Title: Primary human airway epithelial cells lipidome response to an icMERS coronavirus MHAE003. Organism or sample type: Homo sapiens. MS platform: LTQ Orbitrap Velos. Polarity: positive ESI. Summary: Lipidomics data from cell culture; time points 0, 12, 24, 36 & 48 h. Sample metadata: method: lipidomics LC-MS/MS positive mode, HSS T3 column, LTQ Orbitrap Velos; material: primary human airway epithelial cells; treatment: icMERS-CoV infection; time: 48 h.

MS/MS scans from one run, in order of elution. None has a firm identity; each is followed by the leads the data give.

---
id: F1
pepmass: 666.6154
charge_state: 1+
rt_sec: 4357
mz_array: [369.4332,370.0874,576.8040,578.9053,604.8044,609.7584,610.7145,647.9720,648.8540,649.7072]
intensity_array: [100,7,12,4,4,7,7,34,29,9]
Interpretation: Tentative composition C45H80NO2+. This ion alone may not settle the call.

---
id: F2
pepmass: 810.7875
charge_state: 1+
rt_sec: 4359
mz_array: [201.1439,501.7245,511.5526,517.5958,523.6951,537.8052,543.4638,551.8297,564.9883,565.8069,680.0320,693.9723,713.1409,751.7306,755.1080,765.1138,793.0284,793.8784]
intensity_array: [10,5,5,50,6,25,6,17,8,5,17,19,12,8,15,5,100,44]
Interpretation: Tentative composition C51H104NO5+. This scan alone may not settle the call.

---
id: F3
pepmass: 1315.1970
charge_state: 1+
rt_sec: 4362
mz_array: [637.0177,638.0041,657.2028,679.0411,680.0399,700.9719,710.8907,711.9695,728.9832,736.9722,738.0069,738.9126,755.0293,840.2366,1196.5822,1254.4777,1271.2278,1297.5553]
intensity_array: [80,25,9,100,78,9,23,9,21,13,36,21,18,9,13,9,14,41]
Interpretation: Tentative composition C90H156NO4+. This ion alone may not settle the call. Some main peaks are unassigned, so the spectrum may be mixed.

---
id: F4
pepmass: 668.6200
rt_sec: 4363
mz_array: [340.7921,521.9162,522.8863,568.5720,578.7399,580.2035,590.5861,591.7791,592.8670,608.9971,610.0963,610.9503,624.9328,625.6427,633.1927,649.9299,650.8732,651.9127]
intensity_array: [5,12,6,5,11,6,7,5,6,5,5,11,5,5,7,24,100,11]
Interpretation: Tentative composition C41H82NO5+. This scan alone may not settle the call.

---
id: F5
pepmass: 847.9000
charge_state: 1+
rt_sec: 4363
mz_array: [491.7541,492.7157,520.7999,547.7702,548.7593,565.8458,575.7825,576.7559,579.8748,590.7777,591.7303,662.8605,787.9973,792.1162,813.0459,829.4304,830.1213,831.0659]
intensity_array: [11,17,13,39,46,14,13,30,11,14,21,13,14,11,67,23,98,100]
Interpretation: Tentative composition C57H116NO2+. What was isolated is the M+1 isotope of that ion.

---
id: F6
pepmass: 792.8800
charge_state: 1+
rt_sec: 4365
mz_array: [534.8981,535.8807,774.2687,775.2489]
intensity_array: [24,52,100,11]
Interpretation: Tentative composition C54H112NO+. What was isolated is the M+2 isotope of that ion.

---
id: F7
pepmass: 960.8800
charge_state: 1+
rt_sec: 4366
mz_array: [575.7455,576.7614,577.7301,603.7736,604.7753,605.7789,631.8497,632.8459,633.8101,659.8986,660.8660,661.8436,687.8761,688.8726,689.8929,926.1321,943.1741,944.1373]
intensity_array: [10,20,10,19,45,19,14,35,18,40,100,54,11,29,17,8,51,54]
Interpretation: Tentative composition C61H116NO6+. What was isolated is the M+2 isotope of that ion.

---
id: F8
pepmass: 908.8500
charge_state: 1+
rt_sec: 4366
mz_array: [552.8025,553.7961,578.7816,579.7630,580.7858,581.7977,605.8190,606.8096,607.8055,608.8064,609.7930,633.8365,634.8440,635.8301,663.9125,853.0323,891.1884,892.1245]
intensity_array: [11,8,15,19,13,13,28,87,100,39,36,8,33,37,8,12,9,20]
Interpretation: Tentative composition C57H112NO6+. What was isolated is the M+2 isotope of that ion.

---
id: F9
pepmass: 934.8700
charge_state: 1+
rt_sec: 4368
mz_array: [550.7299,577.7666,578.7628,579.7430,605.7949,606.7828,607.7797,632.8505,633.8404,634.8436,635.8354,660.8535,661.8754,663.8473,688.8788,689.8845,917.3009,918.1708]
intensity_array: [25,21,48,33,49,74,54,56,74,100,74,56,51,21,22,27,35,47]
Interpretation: Tentative composition C59H114NO6+. What was isolated is the M+2 isotope of that ion.

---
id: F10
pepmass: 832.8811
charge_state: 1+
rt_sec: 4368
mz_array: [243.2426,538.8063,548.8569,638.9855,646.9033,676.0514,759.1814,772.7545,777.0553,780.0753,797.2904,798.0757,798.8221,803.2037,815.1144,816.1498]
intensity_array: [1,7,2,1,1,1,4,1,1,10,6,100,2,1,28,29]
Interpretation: Tentative composition C56H114NO2+. This scan alone may not settle the call. Some main peaks are unassigned, so the spectrum may be mixed.

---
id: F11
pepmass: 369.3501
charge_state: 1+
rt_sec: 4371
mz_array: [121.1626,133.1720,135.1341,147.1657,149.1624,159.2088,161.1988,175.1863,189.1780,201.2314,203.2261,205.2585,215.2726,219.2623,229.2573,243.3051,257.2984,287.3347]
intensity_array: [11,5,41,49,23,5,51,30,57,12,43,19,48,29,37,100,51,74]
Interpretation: Composition C27H45+; not identified further. This scan alone may not settle the call. Some main peaks are unassigned, so the spectrum may be mixed.

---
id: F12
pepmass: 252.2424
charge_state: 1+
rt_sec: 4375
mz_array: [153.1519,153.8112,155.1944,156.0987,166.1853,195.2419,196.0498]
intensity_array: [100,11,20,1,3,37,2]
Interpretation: Ion C15H30N3+, likely [M+H]+ of C15H29N3; structure open. This scan alone may not settle the call. Confidence 0.91.

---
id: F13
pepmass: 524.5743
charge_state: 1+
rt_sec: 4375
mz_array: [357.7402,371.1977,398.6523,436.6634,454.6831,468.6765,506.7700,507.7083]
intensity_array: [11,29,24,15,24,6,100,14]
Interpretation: Composition C35H74NO+; not identified further. This scan alone may not settle the call.

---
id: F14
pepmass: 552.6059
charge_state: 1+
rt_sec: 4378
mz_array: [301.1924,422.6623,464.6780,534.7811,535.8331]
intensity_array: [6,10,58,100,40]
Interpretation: Tentative composition C37H78NO+.

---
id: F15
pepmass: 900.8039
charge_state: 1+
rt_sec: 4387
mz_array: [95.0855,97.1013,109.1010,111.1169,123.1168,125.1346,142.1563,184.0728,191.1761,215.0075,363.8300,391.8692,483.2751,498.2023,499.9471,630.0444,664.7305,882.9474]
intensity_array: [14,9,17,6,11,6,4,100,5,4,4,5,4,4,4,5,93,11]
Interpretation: Low-mass fragments fit 123.1168 C9H15+, 111.1169 C8H15+, 109.1010 C8H13+, 97.1013 C7H13+, 95.0855 C7H11+.

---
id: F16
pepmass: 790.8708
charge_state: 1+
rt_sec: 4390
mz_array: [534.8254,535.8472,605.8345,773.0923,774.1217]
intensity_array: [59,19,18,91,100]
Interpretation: Tentative composition C54H112NO+. This scan alone may not settle the call.

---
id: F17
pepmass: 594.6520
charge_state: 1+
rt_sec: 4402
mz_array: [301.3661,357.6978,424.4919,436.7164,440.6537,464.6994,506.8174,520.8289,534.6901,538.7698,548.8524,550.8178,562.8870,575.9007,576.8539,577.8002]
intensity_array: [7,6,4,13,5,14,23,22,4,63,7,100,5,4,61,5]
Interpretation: Composition C40H84NO+; not identified further. This scan alone may not settle the call.

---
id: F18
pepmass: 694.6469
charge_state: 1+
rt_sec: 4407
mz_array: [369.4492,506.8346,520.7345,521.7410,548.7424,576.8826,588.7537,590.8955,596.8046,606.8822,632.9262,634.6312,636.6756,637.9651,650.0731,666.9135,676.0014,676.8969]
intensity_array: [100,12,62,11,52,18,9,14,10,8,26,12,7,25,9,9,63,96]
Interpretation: Tentative composition C47H84NO2+. This ion alone may not settle the call.

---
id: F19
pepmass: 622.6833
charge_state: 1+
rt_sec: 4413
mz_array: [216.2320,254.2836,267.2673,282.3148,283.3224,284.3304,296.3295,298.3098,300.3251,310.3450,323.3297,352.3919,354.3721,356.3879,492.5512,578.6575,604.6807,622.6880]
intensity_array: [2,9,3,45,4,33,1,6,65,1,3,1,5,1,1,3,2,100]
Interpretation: Fragments: 354.3721 C23H48NO+, 300.3251 C19H42NO+, 298.3098 C19H40NO+, 284.3304 C19H42N+, 282.3148 C19H40N+, 254.2836 C17H36N+. Tentative composition C42H88NO+. Confidence 0.57.

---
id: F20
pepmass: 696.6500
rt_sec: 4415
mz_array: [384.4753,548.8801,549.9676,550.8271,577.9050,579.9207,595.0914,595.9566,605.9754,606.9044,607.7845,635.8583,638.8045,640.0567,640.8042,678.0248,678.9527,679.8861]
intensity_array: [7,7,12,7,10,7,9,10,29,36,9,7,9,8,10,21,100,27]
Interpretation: Tentative composition C43H86NO5+. This scan alone may not settle the call.

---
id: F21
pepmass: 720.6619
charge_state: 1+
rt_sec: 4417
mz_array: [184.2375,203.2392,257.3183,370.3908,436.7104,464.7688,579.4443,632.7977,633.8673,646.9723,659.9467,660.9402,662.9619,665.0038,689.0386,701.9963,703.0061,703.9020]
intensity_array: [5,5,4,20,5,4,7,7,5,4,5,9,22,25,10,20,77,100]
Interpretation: Tentative composition C49H86NO2+. This scan alone may not settle the call.

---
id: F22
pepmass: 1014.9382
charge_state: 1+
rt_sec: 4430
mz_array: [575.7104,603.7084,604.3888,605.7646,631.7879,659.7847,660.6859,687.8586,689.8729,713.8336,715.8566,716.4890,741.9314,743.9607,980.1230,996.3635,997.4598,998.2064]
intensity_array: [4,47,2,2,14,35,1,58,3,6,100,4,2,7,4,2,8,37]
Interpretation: Tentative composition C65H124NO6+.

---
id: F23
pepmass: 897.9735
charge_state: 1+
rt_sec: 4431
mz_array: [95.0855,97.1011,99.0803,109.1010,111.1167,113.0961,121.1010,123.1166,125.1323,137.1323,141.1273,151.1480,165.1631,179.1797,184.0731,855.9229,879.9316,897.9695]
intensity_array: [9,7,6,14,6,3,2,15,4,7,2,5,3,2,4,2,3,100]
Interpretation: Low-mass fragments fit 151.1480 C11H19+, 137.1323 C10H17+, 125.1323 C9H17+, 123.1166 C9H15+, 111.1167 C8H15+, 109.1010 C8H13+, 97.1011 C7H13+, 95.0855 C7H11+.

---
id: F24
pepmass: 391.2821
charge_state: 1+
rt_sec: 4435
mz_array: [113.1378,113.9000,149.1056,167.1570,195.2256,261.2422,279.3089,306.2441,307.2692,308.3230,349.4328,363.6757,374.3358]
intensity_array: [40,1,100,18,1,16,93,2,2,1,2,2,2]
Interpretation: Tentative composition C24H39O4+. This scan alone may not settle the call. Some main peaks are unassigned, so the spectrum may be mixed.

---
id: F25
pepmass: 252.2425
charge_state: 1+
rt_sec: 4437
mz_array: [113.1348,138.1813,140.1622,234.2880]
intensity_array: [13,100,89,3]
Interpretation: Composition C15H30N3+; not identified further. This scan alone may not settle the call. Some main peaks are unassigned, so the spectrum may be mixed.
